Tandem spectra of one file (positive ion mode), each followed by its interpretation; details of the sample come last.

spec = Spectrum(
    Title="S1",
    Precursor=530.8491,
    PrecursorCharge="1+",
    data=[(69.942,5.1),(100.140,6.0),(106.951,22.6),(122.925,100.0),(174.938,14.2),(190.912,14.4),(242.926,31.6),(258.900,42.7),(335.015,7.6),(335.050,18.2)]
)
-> Reads as inorganic or metal-containing ion. tR 1.8 min.

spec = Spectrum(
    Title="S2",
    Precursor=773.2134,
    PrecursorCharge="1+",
    data=[(71.050,6.5,"C4H7O+"),(85.029,11.5,"C4H5O2+"),(129.055,5.7,"C6H9O3+"),(303.050,100.0,"C15H11O7+"),(465.103,29.2,"C21H21O12+")]
)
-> C33H41O21+; most likely C33H40O21 as [M+H]+. No structure assigned. Class: Flavonoids. tR 3.5 min.
Ranked candidates for C33H40O21 [M+H]+: CC1OC(OC2C(Oc3c(-c4ccc(O)c(O)c4)oc4cc(OC5OC(CO)C(O)C(O)C5O)cc(O)c4c3=O)OC(CO)C(O)C2O)C(O)C(O)C1O, p=0.08 | CC1OC(OCC2OC(Oc3c(-c4ccc(O)cc4)oc4cc(O)c(OC5OC(CO)C(O)C(O)C5O)c(O)c4c3=O)C(O)C(O)C2O)C(O)C(O)C1O, p=0.04 | CC1OC(OCC2OC(Oc3cc(O)c4c(=O)c(OC5OC(CO)C(O)C(O)C5O)c(-c5ccc(O)c(O)c5)oc4c3)C(O)C(O)C2O)C(O)C(O)C1O, p=0.03 | none of these, p=0.85

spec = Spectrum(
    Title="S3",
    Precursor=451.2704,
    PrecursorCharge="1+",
    data=[(137.023,8.3,"C7H5O3+"),(149.023,8.8,"C8H5O3+"),(153.018,17.2),(191.118,42.9,"C11H15N2O+"),(243.066,50.1),(261.159,100.0,"C15H21N2O2+"),(271.060,23.7),(276.881,7.3),(289.071,45.0),(451.274,39.1,"C26H35N4O3+ precursor")]
)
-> Best ion formula, uncertain: C26H35N4O3+. tR 1.9 min.

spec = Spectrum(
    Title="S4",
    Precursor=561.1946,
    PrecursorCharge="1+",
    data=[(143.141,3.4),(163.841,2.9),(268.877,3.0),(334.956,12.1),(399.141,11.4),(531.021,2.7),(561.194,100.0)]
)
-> Best ion formula, uncertain: C26H34NaO12+. tR 3.2 min.

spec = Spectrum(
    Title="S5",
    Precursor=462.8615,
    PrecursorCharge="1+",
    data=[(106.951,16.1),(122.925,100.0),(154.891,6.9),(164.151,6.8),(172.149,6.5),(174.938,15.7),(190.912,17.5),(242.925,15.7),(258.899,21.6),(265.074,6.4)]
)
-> Reads as inorganic or metal-containing ion. tR 1.8 min.

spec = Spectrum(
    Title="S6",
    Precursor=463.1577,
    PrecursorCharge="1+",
    data=[(205.047,16.3,"C9H10NaO4+"),(266.076,11.8,"C11H15NaO6+•"),(267.083,1.9),(301.071,2.0),(415.137,0.9,"C20H24NaO8+ (loss of CH4O2)"),(433.150,0.7),(463.157,100.0,"C21H28NaO10+ precursor")]
)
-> [M+Na]+ of C21H28O10; best candidate, uncertain: COc1cc(C(O)C(CO)Oc2c(OC)cc(C(O)C(O)CO)cc2OC)ccc1O. tR 3.6 min.
Ranked candidates for C21H28O10 [M+Na]+: COc1cc(C(O)C(CO)Oc2c(OC)cc(C(O)C(O)CO)cc2OC)ccc1O, p=0.61 | none of these, p=0.39

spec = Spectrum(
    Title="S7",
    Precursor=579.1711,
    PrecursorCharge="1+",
    data=[(255.065,52.5,"C15H11O4+"),(271.060,100.0,"C15H11O5+"),(417.118,13.7,"C21H21O9+")]
)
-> [M+H]+ of C27H30O14; probably Rhoifolin, CC1OC(OC2C(Oc3cc(O)c4c(=O)cc(-c5ccc(O)cc5)oc4c3)OC(CO)C(O)C2O)C(O)C(O)C1O or a near isomer. Class: Flavonoids. tR 3.3 min.
Ranked candidates for C27H30O14 [M+H]+: Rhoifolin, CC1OC(OC2C(Oc3cc(O)c4c(=O)cc(-c5ccc(O)cc5)oc4c3)OC(CO)C(O)C2O)C(O)C(O)C1O, p=0.30 | CC1OC(Oc2cc(O)c3c(=O)cc(-c4ccc(O)cc4)oc3c2)C(OC2OC(CO)C(O)C(O)C2O)C(O)C1O, p=0.06 | Isorhoifolin, CC1OC(OCC2OC(Oc3cc(O)c4c(=O)cc(-c5ccc(O)cc5)oc4c3)C(O)C(O)C2O)C(O)C(O)C1O, p=0.05 | CC1OC(Oc2cc(O)c3c(=O)cc(-c4ccc(O)cc4)oc3c2)C(O)C(O)C1OC1OC(CO)C(O)C(O)C1O, p=0.03 | none of these, p=0.56

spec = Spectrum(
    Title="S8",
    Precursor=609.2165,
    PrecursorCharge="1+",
    data=[(250.080,5.6),(285.076,51.1,"C16H13O5+"),(298.789,3.4),(301.070,16.7,"C16H13O6+"),(351.107,5.1,"C17H19O8+"),(365.121,5.2,"C16H22NaO8+"),(401.199,4.3),(447.161,14.4),(447.260,3.5),(609.216,100.0,"C27H38NaO14+ precursor")]
)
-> Best ion formula, uncertain: C27H38NaO14+. This scan alone may not settle the call. tR 3.6 min.

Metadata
Source: Baptisia tinctoria
MS platform: Orbitrap Fusion
Setting: botanical garden, adult live plants
Material: stem
Data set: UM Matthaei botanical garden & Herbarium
